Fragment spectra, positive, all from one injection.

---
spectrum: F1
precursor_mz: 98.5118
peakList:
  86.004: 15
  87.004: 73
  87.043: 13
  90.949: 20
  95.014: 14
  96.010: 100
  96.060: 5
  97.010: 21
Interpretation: Unknown. tR 618 s.

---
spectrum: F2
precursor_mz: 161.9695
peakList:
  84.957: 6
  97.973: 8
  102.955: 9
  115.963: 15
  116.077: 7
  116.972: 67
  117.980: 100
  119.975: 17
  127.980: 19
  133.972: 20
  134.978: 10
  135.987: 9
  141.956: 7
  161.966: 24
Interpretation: Reads as inorganic or metal-containing ion. (p = 0.80). tR 615 s.

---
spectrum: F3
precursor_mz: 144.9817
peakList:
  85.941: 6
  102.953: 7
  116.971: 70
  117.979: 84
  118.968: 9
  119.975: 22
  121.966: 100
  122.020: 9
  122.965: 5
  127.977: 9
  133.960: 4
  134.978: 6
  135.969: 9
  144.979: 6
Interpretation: Reads as inorganic or metal-containing ion. (p = 0.80). tR 615 s.

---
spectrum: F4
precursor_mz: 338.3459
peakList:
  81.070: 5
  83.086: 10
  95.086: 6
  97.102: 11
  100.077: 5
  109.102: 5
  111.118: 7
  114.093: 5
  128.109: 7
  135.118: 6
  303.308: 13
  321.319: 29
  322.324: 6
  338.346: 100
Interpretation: Neutral losses: NH3 to 321.319, H2O + NH3 to 303.308. Fragments with one fitting formula: 111.118 C8H15+, 95.086 C7H11+, 83.086 C6H11+, 81.070 C6H9+. tR 446 s.

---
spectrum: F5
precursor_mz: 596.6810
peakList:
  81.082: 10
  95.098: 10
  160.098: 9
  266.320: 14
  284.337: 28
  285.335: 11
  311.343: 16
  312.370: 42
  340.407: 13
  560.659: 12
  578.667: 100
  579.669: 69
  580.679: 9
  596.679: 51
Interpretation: Neutral losses: H2O to 578.667, 2 H2O to 560.659. tR 544 s.

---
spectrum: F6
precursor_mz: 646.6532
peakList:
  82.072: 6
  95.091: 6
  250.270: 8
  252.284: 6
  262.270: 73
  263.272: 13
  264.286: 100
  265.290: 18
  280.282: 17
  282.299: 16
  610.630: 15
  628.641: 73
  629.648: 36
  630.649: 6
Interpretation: Neutral losses: H2O to 628.641, 2 H2O to 610.630. tR 487 s.

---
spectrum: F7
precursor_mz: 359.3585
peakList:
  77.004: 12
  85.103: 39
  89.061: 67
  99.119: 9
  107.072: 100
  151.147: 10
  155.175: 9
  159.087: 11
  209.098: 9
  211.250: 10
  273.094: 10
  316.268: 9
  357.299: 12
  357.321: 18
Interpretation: Fragments with one fitting formula: 89.061 C4H9O2+. Commonly read as 89.061 (polyethylene glycol unit), though other structures fit. tR 451 s.

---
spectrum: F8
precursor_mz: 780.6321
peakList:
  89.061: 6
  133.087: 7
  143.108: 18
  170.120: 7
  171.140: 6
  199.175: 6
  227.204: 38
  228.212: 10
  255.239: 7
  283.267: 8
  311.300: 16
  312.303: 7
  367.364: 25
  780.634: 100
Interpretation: Tentative composition C44H87NNaO8+. This ion alone may not settle the call. tR 450 s.

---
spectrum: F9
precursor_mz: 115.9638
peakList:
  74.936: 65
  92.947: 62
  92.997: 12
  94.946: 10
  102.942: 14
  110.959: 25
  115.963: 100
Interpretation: Reads as inorganic or metal-containing ion. (p = 0.80). tR 612 s.

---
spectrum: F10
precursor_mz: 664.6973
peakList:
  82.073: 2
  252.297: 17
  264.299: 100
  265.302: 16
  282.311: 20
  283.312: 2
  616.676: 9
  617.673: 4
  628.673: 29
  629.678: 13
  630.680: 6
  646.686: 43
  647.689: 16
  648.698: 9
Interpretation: Tentative composition C44H90NO2+. Much of the strong signal is not assigned to this ion. tR 524 s.

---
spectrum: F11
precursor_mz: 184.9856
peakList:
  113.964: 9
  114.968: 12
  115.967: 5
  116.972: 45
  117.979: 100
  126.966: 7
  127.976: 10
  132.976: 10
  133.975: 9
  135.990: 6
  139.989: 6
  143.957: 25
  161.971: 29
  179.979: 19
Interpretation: Reads as inorganic or metal-containing ion. (p = 0.80). tR 618 s.

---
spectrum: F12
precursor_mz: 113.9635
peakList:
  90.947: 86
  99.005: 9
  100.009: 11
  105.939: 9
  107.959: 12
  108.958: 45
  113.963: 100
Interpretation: Reads as inorganic or metal-containing ion. (p = 0.80). tR 618 s.

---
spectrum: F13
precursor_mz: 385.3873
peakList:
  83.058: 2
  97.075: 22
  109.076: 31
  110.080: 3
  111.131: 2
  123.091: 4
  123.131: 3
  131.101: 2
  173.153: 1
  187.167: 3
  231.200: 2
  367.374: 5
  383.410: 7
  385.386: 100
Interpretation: Fragments with one fitting formula: 123.091 C7H11N2+, 109.076 C6H9N2+, 97.075 C5H9N2+. tR 518 s.

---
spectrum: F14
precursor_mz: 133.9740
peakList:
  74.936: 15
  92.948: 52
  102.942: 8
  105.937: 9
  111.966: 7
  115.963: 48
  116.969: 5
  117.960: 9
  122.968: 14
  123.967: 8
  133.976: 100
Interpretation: Reads as inorganic or metal-containing ion. (p = 0.80). tR 613 s.

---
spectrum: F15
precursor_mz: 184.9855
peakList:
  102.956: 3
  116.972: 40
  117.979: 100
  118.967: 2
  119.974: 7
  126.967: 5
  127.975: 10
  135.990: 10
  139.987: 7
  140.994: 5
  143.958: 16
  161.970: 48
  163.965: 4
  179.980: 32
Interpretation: Reads as inorganic or metal-containing ion. (p = 0.80). tR 616 s.

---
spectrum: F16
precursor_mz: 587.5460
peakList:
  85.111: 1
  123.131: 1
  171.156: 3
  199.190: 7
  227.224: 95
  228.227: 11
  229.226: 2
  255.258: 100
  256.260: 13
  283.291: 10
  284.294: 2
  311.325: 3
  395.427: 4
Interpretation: Tentative composition C36H72N2NaO2+. This ion alone may not settle the call. tR 515 s.

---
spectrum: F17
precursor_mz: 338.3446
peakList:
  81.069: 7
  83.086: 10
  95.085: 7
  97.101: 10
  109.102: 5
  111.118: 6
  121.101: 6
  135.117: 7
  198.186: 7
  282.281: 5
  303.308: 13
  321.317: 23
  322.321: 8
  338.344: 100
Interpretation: Neutral losses: NH3 to 321.317, H2O + NH3 to 303.308, C4H8 to 282.281. Fragments with one fitting formula: 135.117 C10H15+, 121.101 C9H13+, 111.118 C8H15+, 97.101 C7H13+, 95.085 C7H11+, 83.086 C6H11+, 81.069 C6H9+. tR 443 s.

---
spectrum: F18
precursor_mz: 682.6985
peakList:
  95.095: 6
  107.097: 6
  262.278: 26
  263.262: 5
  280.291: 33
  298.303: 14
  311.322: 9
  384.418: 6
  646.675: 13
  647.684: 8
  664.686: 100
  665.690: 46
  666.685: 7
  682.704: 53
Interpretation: Neutral losses: H2O to 664.686, 2 H2O to 646.675. tR 510 s.

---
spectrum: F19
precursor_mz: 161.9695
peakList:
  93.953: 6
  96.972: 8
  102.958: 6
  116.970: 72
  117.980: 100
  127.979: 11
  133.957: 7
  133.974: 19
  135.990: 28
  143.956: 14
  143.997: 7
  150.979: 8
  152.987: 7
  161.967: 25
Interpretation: Reads as inorganic or metal-containing ion. (p = 0.80). tR 616 s.

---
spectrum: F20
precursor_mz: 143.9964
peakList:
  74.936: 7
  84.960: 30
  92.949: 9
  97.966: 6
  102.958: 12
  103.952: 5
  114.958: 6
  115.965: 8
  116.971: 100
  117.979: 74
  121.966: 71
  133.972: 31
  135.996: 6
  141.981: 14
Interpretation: Reads as inorganic or metal-containing ion. (p = 0.80). tR 617 s.

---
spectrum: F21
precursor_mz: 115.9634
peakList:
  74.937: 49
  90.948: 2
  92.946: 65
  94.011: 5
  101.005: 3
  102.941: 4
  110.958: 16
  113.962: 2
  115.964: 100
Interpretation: Reads as inorganic or metal-containing ion. (p = 0.80). tR 613 s.

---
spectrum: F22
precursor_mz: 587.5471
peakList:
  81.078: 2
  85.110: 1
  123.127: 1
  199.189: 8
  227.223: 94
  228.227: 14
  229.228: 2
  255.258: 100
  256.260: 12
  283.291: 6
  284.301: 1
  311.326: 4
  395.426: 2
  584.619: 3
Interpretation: Tentative composition C36H72N2NaO2+. This ion alone may not settle the call. tR 512 s.

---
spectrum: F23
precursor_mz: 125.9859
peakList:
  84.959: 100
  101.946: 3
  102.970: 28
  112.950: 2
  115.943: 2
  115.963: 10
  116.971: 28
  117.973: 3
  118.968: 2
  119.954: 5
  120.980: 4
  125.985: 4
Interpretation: Reads as inorganic or metal-containing ion. (p = 0.80). tR 617 s.

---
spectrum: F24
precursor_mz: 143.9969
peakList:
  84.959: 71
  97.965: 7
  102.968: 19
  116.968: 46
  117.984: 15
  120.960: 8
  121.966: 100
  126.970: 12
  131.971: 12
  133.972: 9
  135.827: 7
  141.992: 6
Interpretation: Reads as inorganic or metal-containing ion. (p = 0.80). tR 619 s.

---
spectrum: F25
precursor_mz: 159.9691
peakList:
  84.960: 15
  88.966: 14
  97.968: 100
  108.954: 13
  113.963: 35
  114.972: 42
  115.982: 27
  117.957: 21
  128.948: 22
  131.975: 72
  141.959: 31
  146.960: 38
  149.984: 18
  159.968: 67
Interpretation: Reads as inorganic or metal-containing ion. (p = 0.80). tR 619 s.

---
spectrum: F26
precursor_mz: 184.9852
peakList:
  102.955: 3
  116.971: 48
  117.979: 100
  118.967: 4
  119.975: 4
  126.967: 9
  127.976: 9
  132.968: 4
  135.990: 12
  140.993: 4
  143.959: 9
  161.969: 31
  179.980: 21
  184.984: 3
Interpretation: Reads as inorganic or metal-containing ion. (p = 0.80). tR 614 s.

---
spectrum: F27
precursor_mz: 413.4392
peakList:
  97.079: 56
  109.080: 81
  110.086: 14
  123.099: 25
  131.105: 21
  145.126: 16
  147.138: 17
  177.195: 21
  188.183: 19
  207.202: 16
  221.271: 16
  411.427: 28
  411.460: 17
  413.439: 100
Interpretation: Fragments with one fitting formula: 147.138 C8H19O2+. tR 551 s.

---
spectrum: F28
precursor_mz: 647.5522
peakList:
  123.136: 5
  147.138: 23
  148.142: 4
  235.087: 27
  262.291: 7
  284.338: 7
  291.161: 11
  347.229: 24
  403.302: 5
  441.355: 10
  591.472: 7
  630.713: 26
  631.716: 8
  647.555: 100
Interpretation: Fragments with one fitting formula: 147.138 C8H19O2+. tR 549 s.

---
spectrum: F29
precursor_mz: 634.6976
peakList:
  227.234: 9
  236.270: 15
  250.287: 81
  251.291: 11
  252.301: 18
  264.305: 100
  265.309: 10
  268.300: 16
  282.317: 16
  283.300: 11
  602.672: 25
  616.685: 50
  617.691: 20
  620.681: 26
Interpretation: Neutral losses: H2O to 616.685, CH4O to 602.672. tR 540 s.

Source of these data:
Species: Homo sapiens
MS platform: maXis
Method: RP C18 LC-MS/MS positive, maXis qTOF
Extract: 90% ethanol
Material: feces (swab extract)
Dataset: AMG 500 antibiotics 09222016
